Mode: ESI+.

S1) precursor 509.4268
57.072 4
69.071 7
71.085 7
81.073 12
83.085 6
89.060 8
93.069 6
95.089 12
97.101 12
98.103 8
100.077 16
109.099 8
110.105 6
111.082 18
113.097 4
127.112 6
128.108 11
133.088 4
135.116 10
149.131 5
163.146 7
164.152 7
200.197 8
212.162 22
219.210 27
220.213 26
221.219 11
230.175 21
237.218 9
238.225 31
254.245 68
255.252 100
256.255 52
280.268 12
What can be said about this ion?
Best ion formula, uncertain: C30H57N2O4+. This scan alone may not settle the call. Much of the strong signal is not assigned to this ion. RT 494 s.

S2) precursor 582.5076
81.069 5 C6H9+
95.084 6 C7H11+
97.104 6
119.086 6 C9H11+
125.133 9 C9H17+
135.116 6 C10H15+
149.134 5 C11H17+
219.173 16 C15H23O+
219.210 12 C16H27+
237.221 14 C16H29O+
254.248 100 C16H32NO+
303.239 13
311.251 18
529.452 8
547.403 5
564.442 7
Which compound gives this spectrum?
Best ion formula, uncertain: C35H68NO5+. This scan alone may not settle the call. Estimated probability 0.77. RT 494 s.

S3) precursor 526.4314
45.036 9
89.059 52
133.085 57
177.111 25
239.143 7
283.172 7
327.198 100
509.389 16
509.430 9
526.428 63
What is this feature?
Likely formula C27H56O8 ([M+NH4]+, ion C27H60NO8+). Likely class: Organooxygen compounds. Estimated probability 0.96. RT 494 s.
Possible structures for C27H56O8 [M+NH4]+ (probability): CCCCCCCCCCCCCOCCOCCOCCOCCOCCOCCOCCO: 0.19; CCCCCCCCCCCC(C)OCCOCCOCCOCCOCCOCCOCCO (in silico): 0.10; other: 0.71

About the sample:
Source given for the study: unidentified soil organisms
MS platform: TripleTOF 5600
Sample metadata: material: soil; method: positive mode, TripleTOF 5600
Project: Nitrogen deposition soil samples
